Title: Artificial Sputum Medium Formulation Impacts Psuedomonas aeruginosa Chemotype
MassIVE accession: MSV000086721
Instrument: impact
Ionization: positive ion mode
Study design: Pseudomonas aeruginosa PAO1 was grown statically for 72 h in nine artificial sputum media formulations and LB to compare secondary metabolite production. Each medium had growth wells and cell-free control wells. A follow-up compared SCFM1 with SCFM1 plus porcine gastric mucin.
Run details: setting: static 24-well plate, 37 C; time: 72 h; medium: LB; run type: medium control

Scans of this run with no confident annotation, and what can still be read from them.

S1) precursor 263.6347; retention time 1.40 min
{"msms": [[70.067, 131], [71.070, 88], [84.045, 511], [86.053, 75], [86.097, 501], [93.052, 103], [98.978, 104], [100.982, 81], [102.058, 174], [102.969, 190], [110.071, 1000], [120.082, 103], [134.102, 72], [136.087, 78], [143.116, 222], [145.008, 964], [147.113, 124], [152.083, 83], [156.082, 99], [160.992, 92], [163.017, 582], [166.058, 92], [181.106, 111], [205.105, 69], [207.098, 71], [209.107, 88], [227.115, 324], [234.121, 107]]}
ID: No annotation.

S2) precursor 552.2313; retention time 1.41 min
{"msms": [[70.066, 35], [116.073, 34], [119.051, 37], [130.054, 37], [136.075, 679, "C8H10NO+"], [147.079, 27], [159.077, 175, "C6H11N2O3+"], [163.064, 37], [187.072, 74, "C7H11N2O4+"], [188.077, 33], [203.103, 1000, "C8H15N2O4+"], [204.108, 83], [233.133, 51, "C18H17+"], [259.113, 29], [262.122, 24], [289.006, 26], [293.051, 24], [307.165, 36], [315.010, 24], [330.093, 25], [350.135, 24], [366.170, 122, "C22H24NO4+"], [377.129, 25], [397.178, 27], [408.188, 29], [431.221, 36], [509.579, 31], [515.245, 25]]}
ID: Tentatively CC(NC(=O)C(N)CC(=O)O)C(=O)NC(Cc1ccc(O)cc1)C(=O)N1CCCC1C(=O)NC(CO)C(=O)O or a related isomer (C24H33N5O10, [M+H]+).
Candidates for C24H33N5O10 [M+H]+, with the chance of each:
  0.24 CC(NC(=O)C(N)CC(=O)O)C(=O)NC(Cc1ccc(O)cc1)C(=O)N1CCCC1C(=O)NC(CO)C(=O)O
  0.03 NCC(=O)NC(CCC(=O)O)C(=O)NC(Cc1ccc(O)cc1)C(=O)N1CCCC1C(=O)NC(CO)C(=O)O (in silico)
  0.73 not listed

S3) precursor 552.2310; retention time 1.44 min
{"msms": [[113.022, 23], [126.055, 20], [136.074, 626], [137.078, 71], [139.180, 20], [159.079, 57], [160.083, 27], [187.072, 60, "C7H11N2O4+"], [203.102, 1000, "C8H15N2O4+"], [204.109, 107, "C6H14N5O3+"], [217.105, 23], [227.108, 21], [231.112, 27], [261.124, 26], [350.136, 22], [366.168, 56], [533.068, 26]]}
ID: Tentatively CC(NC(=O)C(N)CC(=O)O)C(=O)NC(Cc1ccc(O)cc1)C(=O)N1CCCC1C(=O)NC(CO)C(=O)O or a related isomer (C24H33N5O10, [M+H]+).
Candidates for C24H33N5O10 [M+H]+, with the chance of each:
  0.24 CC(NC(=O)C(N)CC(=O)O)C(=O)NC(Cc1ccc(O)cc1)C(=O)N1CCCC1C(=O)NC(CO)C(=O)O
  0.03 NCC(=O)NC(CCC(=O)O)C(=O)NC(Cc1ccc(O)cc1)C(=O)N1CCCC1C(=O)NC(CO)C(=O)O (in silico)
  0.73 not listed

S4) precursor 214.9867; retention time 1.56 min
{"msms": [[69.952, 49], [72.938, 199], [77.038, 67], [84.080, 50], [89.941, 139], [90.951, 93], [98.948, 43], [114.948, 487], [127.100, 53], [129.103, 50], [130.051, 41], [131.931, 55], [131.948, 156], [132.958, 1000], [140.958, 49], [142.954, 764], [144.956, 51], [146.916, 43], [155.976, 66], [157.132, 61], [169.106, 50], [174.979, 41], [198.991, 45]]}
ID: Likely inorganic or metal-containing ion.

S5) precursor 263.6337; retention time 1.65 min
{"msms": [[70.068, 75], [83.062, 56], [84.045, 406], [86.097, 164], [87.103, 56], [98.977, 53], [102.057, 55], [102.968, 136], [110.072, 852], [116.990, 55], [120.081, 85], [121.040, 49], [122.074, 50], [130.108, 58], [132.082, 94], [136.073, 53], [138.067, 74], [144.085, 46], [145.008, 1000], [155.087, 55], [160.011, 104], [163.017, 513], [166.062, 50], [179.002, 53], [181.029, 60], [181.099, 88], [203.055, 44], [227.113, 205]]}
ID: Unassigned.

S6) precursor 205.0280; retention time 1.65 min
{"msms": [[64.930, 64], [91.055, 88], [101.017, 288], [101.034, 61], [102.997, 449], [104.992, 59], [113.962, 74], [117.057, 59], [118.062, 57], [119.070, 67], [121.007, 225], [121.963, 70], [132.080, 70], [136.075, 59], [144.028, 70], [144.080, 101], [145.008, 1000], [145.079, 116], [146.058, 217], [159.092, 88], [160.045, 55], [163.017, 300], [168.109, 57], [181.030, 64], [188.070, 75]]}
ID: Neutral losses: C2H2O to 163.017, C2H4O2 to 145.008. Small ions: 91.055 C7H7+.

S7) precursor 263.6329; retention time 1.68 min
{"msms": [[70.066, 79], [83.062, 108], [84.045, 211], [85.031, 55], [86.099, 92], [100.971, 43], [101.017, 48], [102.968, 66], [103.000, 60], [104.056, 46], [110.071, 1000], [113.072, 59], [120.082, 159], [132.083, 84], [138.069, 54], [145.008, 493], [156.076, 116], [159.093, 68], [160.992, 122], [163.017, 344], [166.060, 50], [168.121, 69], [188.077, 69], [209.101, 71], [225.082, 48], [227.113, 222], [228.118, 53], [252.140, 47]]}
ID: No confident match or formula.

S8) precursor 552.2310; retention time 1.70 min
{"msms": [[70.066, 111], [71.075, 34], [119.049, 39], [136.076, 393, "C8H10NO+"], [137.080, 31], [147.076, 47, "C5H11N2O3+"], [159.077, 83, "C6H11N2O3+"], [164.107, 22], [187.070, 104, "C7H11N2O4+"], [203.102, 1000, "C8H15N2O4+"], [204.105, 108], [217.098, 24], [217.119, 27], [225.061, 23], [229.153, 42], [232.114, 23], [233.134, 36], [245.114, 34], [286.137, 22], [293.109, 30], [305.113, 24], [309.182, 39], [316.187, 28], [322.062, 25], [366.165, 67, "C17H24N3O6+"], [367.173, 33], [368.093, 22], [465.233, 26]]}
ID: Tentatively CC(NC(=O)C(N)CC(=O)O)C(=O)NC(Cc1ccc(O)cc1)C(=O)N1CCCC1C(=O)NC(CO)C(=O)O or a related isomer (C24H33N5O10, [M+H]+).
Candidates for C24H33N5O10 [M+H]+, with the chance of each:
  0.24 CC(NC(=O)C(N)CC(=O)O)C(=O)NC(Cc1ccc(O)cc1)C(=O)N1CCCC1C(=O)NC(CO)C(=O)O
  0.03 NCC(=O)NC(CCC(=O)O)C(=O)NC(Cc1ccc(O)cc1)C(=O)N1CCCC1C(=O)NC(CO)C(=O)O (in silico)
  0.73 not listed

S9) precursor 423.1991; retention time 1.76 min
{"msms": [[71.013, 91, "C3H3O2+"], [84.086, 71], [86.099, 137], [98.061, 63], [100.114, 59], [102.055, 59, "C4H8NO2+"], [110.070, 95], [128.108, 1000, "C7H14NO+"], [129.109, 128], [130.063, 69], [148.060, 254, "C5H10NO4+"], [149.065, 64], [160.099, 69], [164.109, 90], [172.010, 61], [178.117, 67], [183.150, 70], [190.071, 87, "C7H12NO5+"], [212.133, 123], [230.141, 145], [257.149, 99, "C12H21N2O4+"], [261.146, 85, "C16H21O3+"], [277.153, 60, "C15H21N2O3+"], [285.144, 119, "C13H21N2O5+"], [303.158, 254], [324.094, 69], [339.160, 67], [403.652, 61]]}
ID: Ion formula probably C17H31N2O10+. This scan alone may not settle the call.

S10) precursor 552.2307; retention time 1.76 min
{"msms": [[70.066, 61], [84.045, 36], [116.072, 42], [136.076, 708, "C8H10NO+"], [137.079, 41], [137.097, 40, "C9H13O+"], [146.069, 23], [159.073, 62], [160.084, 51], [187.071, 64, "C7H11N2O4+"], [187.108, 47, "C8H15N2O3+"], [188.107, 26], [203.103, 1000, "C8H15N2O4+"], [204.104, 114], [214.073, 24], [217.115, 38], [225.123, 22], [233.129, 62, "C13H17N2O2+"], [249.100, 22], [259.112, 22], [261.122, 32], [276.943, 28], [305.112, 47, "C15H17N2O5+"], [360.154, 38], [366.175, 70], [367.159, 29], [467.234, 24], [475.766, 23]]}
ID: Tentatively CC(NC(=O)C(N)CC(=O)O)C(=O)NC(Cc1ccc(O)cc1)C(=O)N1CCCC1C(=O)NC(CO)C(=O)O or a related isomer (C24H33N5O10, [M+H]+).
Candidates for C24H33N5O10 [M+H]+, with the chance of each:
  0.23 CC(NC(=O)C(N)CC(=O)O)C(=O)NC(Cc1ccc(O)cc1)C(=O)N1CCCC1C(=O)NC(CO)C(=O)O
  0.03 NCC(=O)NC(CCC(=O)O)C(=O)NC(Cc1ccc(O)cc1)C(=O)N1CCCC1C(=O)NC(CO)C(=O)O (in silico)
  0.74 not listed

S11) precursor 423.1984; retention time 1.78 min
{"msms": [[84.044, 73, "C4H6NO+"], [97.029, 59, "C5H5O2+"], [98.059, 39], [101.096, 43, "C6H13O+"], [110.073, 50], [128.107, 1000, "C7H14NO+"], [129.110, 64], [130.052, 52], [132.101, 48, "C6H14NO2+"], [145.100, 43, "C11H13+"], [148.062, 44], [164.108, 113], [187.142, 50], [190.069, 66, "C7H12NO5+"], [197.126, 52, "C10H17N2O2+"], [199.072, 99, "C8H11N2O4+"], [202.050, 40, "C11H8NO3+"], [203.049, 41], [212.129, 74, "C11H18NO3+"], [230.136, 124], [238.071, 43], [259.105, 37], [261.146, 68], [303.154, 160, "C13H23N2O6+"], [304.154, 81], [312.199, 41], [339.154, 43, "C16H23N2O6+"], [340.156, 63]]}
ID: Ion formula probably C17H31N2O10+. This scan alone may not settle the call.

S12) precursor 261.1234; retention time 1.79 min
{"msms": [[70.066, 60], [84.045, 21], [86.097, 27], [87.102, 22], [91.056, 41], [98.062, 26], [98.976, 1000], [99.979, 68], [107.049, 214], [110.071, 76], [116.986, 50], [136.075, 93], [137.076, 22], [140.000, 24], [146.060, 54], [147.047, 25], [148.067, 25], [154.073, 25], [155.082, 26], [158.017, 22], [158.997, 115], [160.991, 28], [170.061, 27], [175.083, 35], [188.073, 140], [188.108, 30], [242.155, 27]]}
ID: Ion formula probably C14H17N2O3+. This scan alone may not settle the call. Some main peaks are unassigned, so the spectrum may be mixed.

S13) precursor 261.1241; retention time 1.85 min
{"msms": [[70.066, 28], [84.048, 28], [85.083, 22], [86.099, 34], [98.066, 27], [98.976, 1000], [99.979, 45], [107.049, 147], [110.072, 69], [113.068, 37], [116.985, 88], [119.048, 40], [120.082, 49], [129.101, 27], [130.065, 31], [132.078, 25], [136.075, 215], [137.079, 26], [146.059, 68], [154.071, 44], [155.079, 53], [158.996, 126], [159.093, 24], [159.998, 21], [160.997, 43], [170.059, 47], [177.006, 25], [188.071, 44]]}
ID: The ion is C14H17N2O3+. Some main peaks are unassigned, so the spectrum may be mixed.

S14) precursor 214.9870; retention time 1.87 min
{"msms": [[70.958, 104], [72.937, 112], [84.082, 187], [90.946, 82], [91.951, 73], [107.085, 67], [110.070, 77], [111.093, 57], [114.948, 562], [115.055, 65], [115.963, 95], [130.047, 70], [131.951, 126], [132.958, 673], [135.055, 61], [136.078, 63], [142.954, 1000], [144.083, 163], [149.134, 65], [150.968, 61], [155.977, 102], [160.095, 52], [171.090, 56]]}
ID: Likely inorganic or metal-containing ion.

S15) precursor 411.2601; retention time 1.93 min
{"msms": [[70.066, 162, "C4H8N+"], [72.082, 31], [110.072, 24], [116.071, 131, "C5H10NO2+"], [129.102, 39], [147.077, 39], [171.148, 87, "C9H19N2O+"], [181.097, 20], [199.146, 24], [213.091, 20], [213.123, 1000, "C10H17N2O3+"], [214.126, 107], [247.101, 28], [266.124, 23], [312.194, 24]]}
ID: [M+H]+ of C20H34N4O5; probably CC(C)C(N)C(=O)NC(C(=O)N1CCCC1C(=O)N1CCCC1C(=O)O)C(C)C or a near isomer.
Candidates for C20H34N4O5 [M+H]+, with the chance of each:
  0.73 CC(C)C(N)C(=O)NC(C(=O)N1CCCC1C(=O)N1CCCC1C(=O)O)C(C)C
  0.27 not listed

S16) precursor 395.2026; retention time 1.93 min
{"msms": [[81.033, 66, "C5H5O+"], [86.096, 108, "C5H12N+"], [98.060, 60, "C5H8NO+"], [110.072, 133], [116.070, 141, "C5H10NO2+"], [127.039, 71, "C6H7O3+"], [128.107, 1000, "C7H14NO+"], [129.107, 74], [132.104, 142], [136.074, 51], [152.106, 106, "C9H14NO+"], [158.096, 51, "C11H12N+"], [162.077, 58, "C6H12NO4+"], [164.110, 88], [176.115, 50], [180.101, 51, "C10H14NO2+"], [187.143, 129, "C9H19N2O2+"], [198.076, 49, "C9H12NO4+"], [213.124, 110, "C10H17N2O3+"], [215.141, 65, "C15H19O+"], [226.128, 59, "C8H20NO6+"], [229.154, 95, "C11H21N2O3+"], [230.138, 49, "C11H20NO4+"], [233.153, 120, "C15H21O2+"], [257.151, 84, "C12H21N2O4+"], [275.161, 345, "C12H23N2O5+"], [295.192, 51], [311.159, 128, "C15H23N2O5+"]]}
ID: Ion formula probably C16H31N2O9+. Another ion of the same compound would help confirm this.

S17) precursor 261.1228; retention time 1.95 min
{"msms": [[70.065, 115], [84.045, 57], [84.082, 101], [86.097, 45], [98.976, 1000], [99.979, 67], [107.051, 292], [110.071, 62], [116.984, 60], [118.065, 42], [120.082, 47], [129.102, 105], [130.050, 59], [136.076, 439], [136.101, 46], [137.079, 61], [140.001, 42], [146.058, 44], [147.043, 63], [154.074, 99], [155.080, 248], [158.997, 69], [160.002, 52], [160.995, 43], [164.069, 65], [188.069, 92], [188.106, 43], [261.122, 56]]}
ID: The ion is C14H17N2O3+. Some main peaks are unassigned, so the spectrum may be mixed.

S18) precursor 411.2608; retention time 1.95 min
{"msms": [[70.066, 129], [72.083, 40], [84.045, 40, "C4H6NO+"], [84.083, 37], [90.058, 22], [110.072, 49, "C5H8N3+"], [116.071, 150, "C5H10NO2+"], [129.103, 30], [171.076, 26], [171.150, 125, "C9H19N2O+"], [172.153, 23], [188.103, 22], [197.128, 28], [199.146, 22], [213.123, 1000, "C10H17N2O3+"], [214.126, 163], [215.128, 42], [244.127, 29], [245.079, 21], [257.111, 22], [309.116, 20], [355.859, 21]]}
ID: [M+H]+ of C20H34N4O5; probably CC(C)C(N)C(=O)NC(C(=O)N1CCCC1C(=O)N1CCCC1C(=O)O)C(C)C or a near isomer.
Candidates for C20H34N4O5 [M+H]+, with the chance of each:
  0.73 CC(C)C(N)C(=O)NC(C(=O)N1CCCC1C(=O)N1CCCC1C(=O)O)C(C)C
  0.27 not listed

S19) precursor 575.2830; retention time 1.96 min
{"msms": [[70.066, 387, "C4H8N+"], [120.081, 318, "C8H10N+"], [126.054, 103, "C6H8NO2+"], [147.076, 96, "C5H11N2O3+"], [167.117, 97, "C9H15N2O+"], [198.124, 103, "C9H16N3O2+"], [211.142, 81], [213.124, 333, "C10H17N2O3+"], [214.125, 115], [215.139, 139, "C10H19N2O3+"], [216.118, 85], [217.133, 909, "C13H17N2O+"], [218.137, 142], [226.118, 292, "C10H16N3O3+"], [229.154, 111, "C11H21N2O3+"], [234.109, 163, "C8H16N3O5+"], [243.132, 78], [244.129, 81, "C10H18N3O4+"], [245.128, 604, "C14H17N2O2+"], [314.133, 98, "C13H20N3O6+"], [331.163, 586], [332.166, 83], [341.186, 74, "C20H25N2O3+"], [428.215, 1000], [429.221, 260], [470.243, 103], [519.285, 81], [575.285, 492, "precursor"]]}
ID: [M+H]+ of C27H38N6O8; probably NC(=O)CCC(NC(=O)C1CCCN1C(=O)C1CCCN1C(=O)C(N)Cc1ccccc1)C(=O)NC(CO)C(=O)O or a near isomer. Class: Polypeptides. This scan alone may not settle the call.
Candidates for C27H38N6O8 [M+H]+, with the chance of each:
  0.71 NC(=O)CCC(NC(=O)C1CCCN1C(=O)C1CCCN1C(=O)C(N)Cc1ccccc1)C(=O)NC(CO)C(=O)O
  0.29 not listed
